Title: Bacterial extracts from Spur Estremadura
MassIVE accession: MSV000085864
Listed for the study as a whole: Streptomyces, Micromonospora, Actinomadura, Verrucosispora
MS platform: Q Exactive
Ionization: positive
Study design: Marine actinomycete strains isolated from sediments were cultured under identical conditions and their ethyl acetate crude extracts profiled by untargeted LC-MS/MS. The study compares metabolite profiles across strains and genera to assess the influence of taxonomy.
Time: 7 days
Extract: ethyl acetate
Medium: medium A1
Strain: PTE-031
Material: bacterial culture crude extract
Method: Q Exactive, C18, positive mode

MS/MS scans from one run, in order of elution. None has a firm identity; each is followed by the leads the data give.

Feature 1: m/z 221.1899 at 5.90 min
tall: 121.0650 [C8H9O+ (C7H16 lost)], 180.1018
medium: 138.0913, 81.0705 [C6H9+ (C9H16O lost)]
short: 109.1016 [C8H13+ (C7H12O lost)], 95.0859 [C7H11+ (C8H14O lost)], 177.1637 [C13H21+ (C2H4O lost)], 107.0858 [C8H11+ (C7H14O lost)], 93.0704 [C7H9+ (C8H16O lost)], 203.1796 [C15H23+ (H2O lost)], 121.1010 [C9H13+ (C6H12O lost)], 90.9771, 221.1893 [C15H25O+ (precursor)], 147.1168 [C11H15+ (C4H10O lost)], 119.0858 [C9H11+ (C6H14O lost)], 133.1010, 105.0703, 123.1171, 161.1324, 135.1166, 175.1481, 91.0547
Annotation?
Ion C15H25O+, likely [M+H]+ of C15H24O; structure open. Confidence 0.84.

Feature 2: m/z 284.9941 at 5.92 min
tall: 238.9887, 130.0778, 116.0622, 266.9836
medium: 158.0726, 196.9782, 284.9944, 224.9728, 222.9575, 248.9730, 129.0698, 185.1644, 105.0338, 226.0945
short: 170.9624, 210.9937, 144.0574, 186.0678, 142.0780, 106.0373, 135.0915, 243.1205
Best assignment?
Reads as metal adduct ion. Confidence 0.57.

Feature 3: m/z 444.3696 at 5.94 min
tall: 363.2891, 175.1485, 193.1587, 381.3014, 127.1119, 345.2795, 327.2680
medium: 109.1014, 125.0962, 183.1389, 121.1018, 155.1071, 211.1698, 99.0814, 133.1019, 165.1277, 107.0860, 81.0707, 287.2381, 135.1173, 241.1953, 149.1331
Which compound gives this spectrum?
Candidate ion formulas, none certain: C25H50NO5+ (96% of fragment height). Assuming C25H50NO5+: peaks explained: 381.3014 C23H41O4+, 363.2891 C23H39O3+, 345.2795 C23H37O2+, 327.2680 C23H35O+, 241.1953 C18H25+, 211.1698 C13H23O2+, 193.1587 C13H21O+, 183.1389 C11H19O2+, 175.1485 C13H19+, 165.1277 C11H17O+, 155.1071 C9H15O2+, 149.1331 C11H17+, 135.1173 C10H15+, 133.1019 C10H13+, 127.1119 C8H15O+, 125.0962 C8H13O+, 121.1018 C9H13+, 109.1014 C8H13+, 107.0860 C8H11+, 99.0814 C6H11O+, 81.0707 C6H9+.

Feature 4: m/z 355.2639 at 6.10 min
tall: 355.2623 [C24H35O2+ (precursor)]
medium: 121.1015 [C9H13+], 308.9001, 121.0648 [C8H9O+], 107.0858 [C8H11+], 95.0860 [C7H11+], 133.1012 [C10H13+], 105.0702 [C8H9+], 147.1165 [C11H15+], 221.1527 [C14H21O2+ (C10H14 lost)], 337.2393, 213.1637 [C16H21+ (C8H14O2 lost)], 81.0705 [C6H9+], 159.1168 [C12H15+ (C12H20O2 lost)], 135.1168 [C10H15+]
short: 105.0340 [C7H5O+], 109.1015 [C8H13+], 169.1223 [C10H17O2+ (C14H18 lost)], 119.0855 [C9H11+], 145.1010 [C11H13+], 161.1325 [C12H17+ (C12H18O2 lost)], 91.0549 [C7H7+]
Identity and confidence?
Ion formula probably C24H35O2+. May be an in-source fragment. Confidence 0.83.

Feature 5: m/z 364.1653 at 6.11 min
tall: 214.1099 [C13H14N2O+•], 364.1653 [C21H22N3O3+ (precursor)]
medium: 215.1178 [C13H15N2O+ (C8H7NO2 lost)], 213.1021 [C13H13N2O+ (C8H9NO2 lost)]
short: 137.0709 [C7H9N2O+], 136.0632, 121.0649, 185.1071, 317.1651
Best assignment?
Ion formula probably C21H22N3O3+. Confidence 0.62.

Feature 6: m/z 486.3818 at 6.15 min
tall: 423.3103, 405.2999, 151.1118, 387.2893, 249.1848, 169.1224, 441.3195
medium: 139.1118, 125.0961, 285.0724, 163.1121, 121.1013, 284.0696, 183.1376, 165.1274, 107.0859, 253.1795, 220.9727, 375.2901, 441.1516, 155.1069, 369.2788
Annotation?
Candidate ion formulas, none certain: C27H52NO6+ (85% of fragment height). Fragments with one fitting formula: 121.1013 C9H13+, 107.0859 C8H11+.

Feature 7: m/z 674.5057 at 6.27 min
tall: 117.0912 [C6H13O2+], 175.1328 [C9H19O3+]
medium: 629.3380, 233.1746 [C12H25O4+], 115.0756 [C6H11O2+]
short: 644.3630, 403.1931, 99.0810 [C6H11O+], 376.1673, 291.2158 [C15H31O5+], 101.0964, 601.3044, 157.1222, 183.0921
Annotation?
Tentatively PPG (11), CC(O)COC(C)COC(C)COC(C)COC(C)COC(C)COC(C)COC(C)COC(C)COC(C)COC(C)CO (C33H68O12, [M+NH4]+). Class: Organooxygen compounds. Confidence 0.69.
Structure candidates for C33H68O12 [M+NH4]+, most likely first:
PPG (11), CC(O)COC(C)COC(C)COC(C)COC(C)COC(C)COC(C)COC(C)COC(C)COC(C)COC(C)CO, p=69%
none of these, p=31%

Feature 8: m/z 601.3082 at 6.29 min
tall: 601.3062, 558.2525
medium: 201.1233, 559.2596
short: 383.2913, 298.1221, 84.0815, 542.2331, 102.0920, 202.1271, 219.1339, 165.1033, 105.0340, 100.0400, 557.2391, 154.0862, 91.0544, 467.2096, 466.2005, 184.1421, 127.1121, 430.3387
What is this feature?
Precursor loses C3H6 to 559.2596. Fragments with one fitting formula: 102.0920 C5H12NO+, 84.0815 C5H10N+.

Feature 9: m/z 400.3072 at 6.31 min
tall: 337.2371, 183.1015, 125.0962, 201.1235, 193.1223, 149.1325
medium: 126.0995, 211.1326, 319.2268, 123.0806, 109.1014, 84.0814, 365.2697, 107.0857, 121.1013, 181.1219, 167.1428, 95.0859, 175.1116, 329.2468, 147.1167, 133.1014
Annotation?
Candidate ion formulas, none certain: C22H42NO5+ (89% of fragment height). Precursor loses H2O + NH3 to 365.2697. Fragments with one fitting formula: 149.1325 C11H17+, 147.1167 C11H15+, 133.1014 C10H13+, 121.1013 C9H13+, 109.1014 C8H13+, 107.0857 C8H11+, 95.0859 C7H11+, 84.0814 C5H10N+.

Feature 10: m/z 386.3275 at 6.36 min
tall: 323.2578 [C20H35O3+ (C2H9NO lost)], 305.2472 [C20H33O2+ (C2H11NO2 lost)], 151.1117 [C10H15O+], 139.1117 [C9H15O+]
medium: 149.1325 [C11H17+], 169.1222 [C10H17O2+], 109.1015 [C8H13+], 293.2471 [C19H33O2+ (C3H11NO2 lost)], 121.1013 [C9H13+], 167.1431 [C11H19O+], 287.2364 [C20H31O+ (C2H13NO3 lost)], 107.0859 [C8H11+], 95.0860 [C7H11+], 81.0704 [C6H9+], 386.3273 [C22H44NO4+ (precursor)], 93.0703 [C7H9+]
short: 123.1169 [C9H15+], 133.1012 [C10H13+], 97.0652 [C6H9O+], 147.1167 [C11H15+], 109.0653 [C7H9O+], 85.0653 [C5H9O+]
Annotation?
Ion formula probably C22H44NO4+. Confidence 0.56.

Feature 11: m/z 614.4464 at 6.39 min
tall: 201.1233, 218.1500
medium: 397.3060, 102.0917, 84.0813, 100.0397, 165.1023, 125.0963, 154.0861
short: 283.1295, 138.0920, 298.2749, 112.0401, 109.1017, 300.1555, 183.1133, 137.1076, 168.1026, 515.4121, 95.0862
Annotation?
Fragments with one fitting formula: 102.0917 C5H12NO+, 100.0397 C4H6NO2+, 84.0813 C5H10N+.

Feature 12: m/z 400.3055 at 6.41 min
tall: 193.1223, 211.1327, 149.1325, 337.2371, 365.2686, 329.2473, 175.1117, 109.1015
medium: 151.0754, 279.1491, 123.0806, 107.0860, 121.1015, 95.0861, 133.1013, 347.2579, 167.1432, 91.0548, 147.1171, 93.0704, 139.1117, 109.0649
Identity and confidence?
Candidate ion formulas, none certain: C22H42NO5+ (96% of fragment height). Assuming C22H42NO5+: fragments: 365.2686 C22H37O4+, 347.2579 C22H35O3+, 337.2371 C20H33O4+, 329.2473 C22H33O2+, 211.1327 C12H19O3+, 193.1223 C12H17O2+, 175.1117 C12H15O+, 167.1432 C11H19O+, 151.0754 C9H11O2+, 149.1325 C11H17+, 147.1171 C11H15+, 139.1117 C9H15O+, 133.1013 C10H13+, 123.0806 C8H11O+, 121.1015 C9H13+, 109.1015 C8H13+, 109.0649 C7H9O+, 107.0860 C8H11+, 95.0861 C7H11+, 93.0704 C7H9+, 91.0548 C7H7+. Precursor loses H2O + NH3 to 365.2686.

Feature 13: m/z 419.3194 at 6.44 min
tall: 149.0233 [C8H5O3+], 85.1017 [C6H13+]
short: 167.0337 [C8H7O4+], 95.0862, 127.1485, 401.2659, 212.0901, 211.0865, 105.0337, 105.0699
Annotation?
Ion C26H43O4+, likely [M+H]+ of C26H42O4; structure open. Class: Benzene and substituted derivatives. Confidence 0.98.
Structure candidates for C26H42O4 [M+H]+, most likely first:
Diisononyl phthalate, CC(C)CCCCCCOC(=O)c1ccccc1C(=O)OCCCCCCC(C)C, p=30%
Bis(3,5,5-trimethylhexyl) phthalate, CC(CCOC(=O)c1ccccc1C(=O)OCCC(C)CC(C)(C)C)CC(C)(C)C, p=6%
Dinonyl phthalate, CCCCCCCCCOC(=O)c1ccccc1C(=O)OCCCCCCCCC, p=5%
none of these, p=59%

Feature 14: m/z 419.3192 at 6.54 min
tall: 149.0233 [C8H5O3+], 85.1017 [C6H13+]
medium: 91.0547 [C7H7+], 132.0808
short: 167.0339, 105.0341, 127.1484, 374.1865
What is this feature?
Ion C26H43O4+, likely [M+H]+ of C26H42O4; structure open. Class: Benzene and substituted derivatives. Confidence 0.96.
Structure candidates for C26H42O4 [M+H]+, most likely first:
Diisononyl phthalate, CC(C)CCCCCCOC(=O)c1ccccc1C(=O)OCCCCCCC(C)C, p=30%
Bis(3,5,5-trimethylhexyl) phthalate, CC(CCOC(=O)c1ccccc1C(=O)OCCC(C)CC(C)(C)C)CC(C)(C)C, p=6%
Dinonyl phthalate, CCCCCCCCCOC(=O)c1ccccc1C(=O)OCCCCCCCCC, p=5%
none of these, p=59%

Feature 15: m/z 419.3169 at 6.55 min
tall: 149.0233 [C8H5O3+], 85.1017 [C6H13+]
medium: 91.0547 [C7H7+], 132.0809
short: 167.0340, 127.1480, 105.0338
Which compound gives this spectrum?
Ion C26H43O4+, likely [M+H]+ of C26H42O4; structure open. Class: Benzene and substituted derivatives. Confidence 0.95.
Structure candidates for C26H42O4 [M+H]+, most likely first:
Diisononyl phthalate, CC(C)CCCCCCOC(=O)c1ccccc1C(=O)OCCCCCCC(C)C, p=30%
Bis(3,5,5-trimethylhexyl) phthalate, CC(CCOC(=O)c1ccccc1C(=O)OCCC(C)CC(C)(C)C)CC(C)(C)C, p=6%
Dinonyl phthalate, CCCCCCCCCOC(=O)c1ccccc1C(=O)OCCCCCCCCC, p=5%
none of these, p=59%

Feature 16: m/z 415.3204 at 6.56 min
tall: 84.0813 [C5H10N+], 201.1233 [C9H17N2O3+], 219.1339 [C9H19N2O4+ (C13H24O lost)], 102.0917 [C5H12NO+]
medium: 100.0397 [C4H6NO2+], 415.3193 [C22H43N2O5+ (precursor)], 397.3056 [C22H41N2O4+ (H2O lost)], 119.1181 [C5H15N2O+], 154.0861 [C8H12NO2+], 165.1021 [C9H13N2O+]
short: 138.0914 [C8H12NO+], 342.1736, 315.2999 [C18H39N2O2+ (C4H4O3 lost)], 112.0395 [C5H6NO2+], 85.0892, 95.0858, 119.0858, 109.1014, 137.1075, 105.0340, 81.0705, 123.1171
Annotation?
Ion formula probably C22H43N2O5+. Confidence 0.73.

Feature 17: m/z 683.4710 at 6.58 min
tall: 313.1868, 186.1124 [C9H16NO3+], 314.1707 [C14H24N3O5+], 84.0450 [C4H6NO+], 297.1441, 242.2478 [C15H32NO+], 83.0609 [C4H7N2+], 203.1389 [C9H19N2O3+]
medium: 331.1974 [C14H27N4O5+], 353.2794 [C20H37N2O3+], 101.0714 [C4H9N2O+], 240.0974 [C10H14N3O4+], 129.0660 [C5H9N2O2+], 130.0498 [C5H8NO3+], 296.1609 [C14H22N3O4+]
short: 223.0710 [C10H11N2O4+], 211.1190, 185.1284 [C9H17N2O2+], 128.0819 [C5H10N3O+], 239.1132, 212.1030, 89.0601
Best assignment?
Ion formula probably C34H63N6O8+. Confidence 0.61.

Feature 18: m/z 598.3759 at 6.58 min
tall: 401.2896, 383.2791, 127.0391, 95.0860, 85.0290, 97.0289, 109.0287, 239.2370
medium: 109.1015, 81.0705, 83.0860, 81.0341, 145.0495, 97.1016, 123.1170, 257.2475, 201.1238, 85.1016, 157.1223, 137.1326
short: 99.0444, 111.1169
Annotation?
Candidate ion formulas, none certain: C35H52NO7+ (97% of fragment height). Fragments with one fitting formula: 137.1326 C10H17+, 123.1170 C9H15+, 111.1169 C8H15+, 109.1015 C8H13+, 109.0287 C6H5O2+, 99.0444 C5H7O2+, 97.1016 C7H13+, 97.0289 C5H5O2+, 95.0860 C7H11+, 85.1016 C6H13+, 85.0290 C4H5O2+, 83.0860 C6H11+, 81.0705 C6H9+, 81.0341 C5H5O+.

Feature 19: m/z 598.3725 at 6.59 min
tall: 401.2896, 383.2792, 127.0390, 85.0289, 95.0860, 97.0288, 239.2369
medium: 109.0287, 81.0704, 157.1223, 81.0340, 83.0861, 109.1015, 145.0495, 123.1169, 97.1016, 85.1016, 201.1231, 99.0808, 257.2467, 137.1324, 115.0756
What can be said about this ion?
Candidate ion formulas, none certain: C35H52NO7+ (97% of fragment height). Fragments with one fitting formula: 137.1324 C10H17+, 123.1169 C9H15+, 109.1015 C8H13+, 99.0808 C6H11O+, 97.1016 C7H13+, 97.0288 C5H5O2+, 95.0860 C7H11+, 85.1016 C6H13+, 85.0289 C4H5O2+, 83.0861 C6H11+, 81.0704 C6H9+, 81.0340 C5H5O+.

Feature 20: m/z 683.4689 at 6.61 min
tall: 313.1867, 186.1126 [C9H16NO3+], 314.1707 [C14H24N3O5+], 84.0450 [C4H6NO+], 297.1442, 242.2480 [C15H32NO+]
medium: 83.0610 [C4H7N2+], 203.1392 [C9H19N2O3+], 331.1972 [C14H27N4O5+], 353.2800 [C20H37N2O3+], 130.0502 [C5H8NO3+], 296.1599 [C14H22N3O4+], 101.0715 [C4H9N2O+], 129.0658 [C5H9N2O2+], 240.0974 [C10H14N3O4+]
short: 223.0720, 211.1191, 314.1360, 195.0770, 128.0823, 84.0813, 185.1291
Annotation?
Ion formula probably C34H63N6O8+. Confidence 0.61.

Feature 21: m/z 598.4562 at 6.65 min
tall: 157.1223 [C9H17O2+], 99.0809 [C6H11O+]
medium: 115.0756 [C6H11O2+], 401.2906, 127.0391 [C6H7O3+], 383.2786, 81.0705 [C6H9+], 239.2370 [C16H31O+], 117.0912 [C6H13O2+], 101.0964 [C6H13O+], 215.1636 [C12H23O3+], 85.0290 [C4H5O2+], 95.0861 [C7H11+], 97.0286 [C5H5O2+], 175.1330 [C9H19O3+], 109.0287 [C6H5O2+]
short: 201.1224, 109.1013 [C8H13+], 145.0495 [C6H9O4+], 97.0652 [C6H9O+], 473.3448, 123.1171 [C9H15+]
Which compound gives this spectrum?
Ion C30H64NO10+, likely [M+NH4]+ of C30H60O10; structure open. Class: Organooxygen compounds. Confidence 0.84.
Structure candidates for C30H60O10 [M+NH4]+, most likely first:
C=CCOCC(C)OCC(C)OCC(C)OCC(C)OCC(C)OCC(C)OCC(C)OCC(C)OCC(C)O (in silico), p=16%
C=CCOC(C)COC(C)COC(C)COC(C)COC(C)COC(C)COC(C)COC(C)COC(C)CO (in silico), p=4%
1,5,9,13,17,21,25,29,33,37-decaoxacyclotetracontane, C1COCCCOCCCOCCCOCCCOCCCOCCCOCCCOCCCOCCCOC1, p=3%
none of these, p=77%

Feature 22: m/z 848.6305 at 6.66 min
tall: 117.0913 [C6H13O2+], 175.1328 [C9H19O3+]
medium: 115.0757 [C6H11O2+], 233.1745 [C12H25O4+], 99.0810 [C6H11O+]
short: 101.0965 [C6H13O+], 87.0450 [C4H7O2+], 157.1231 [C9H17O2+], 291.2181 [C15H31O5+], 159.1382, 201.1241
Identity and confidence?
[M+NH4]+ of C42H86O15, probably CC(O)COC(C)COC(C)COC(C)COC(C)COC(C)COC(C)COC(C)COC(C)COC(C)COC(C)COC(C)COC(C)COC(C)CO. Class: Organooxygen compounds. Confidence 0.78.
Structure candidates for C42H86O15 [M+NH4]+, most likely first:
CC(O)COC(C)COC(C)COC(C)COC(C)COC(C)COC(C)COC(C)COC(C)COC(C)COC(C)COC(C)COC(C)COC(C)CO, p=78%
none of these, p=22%
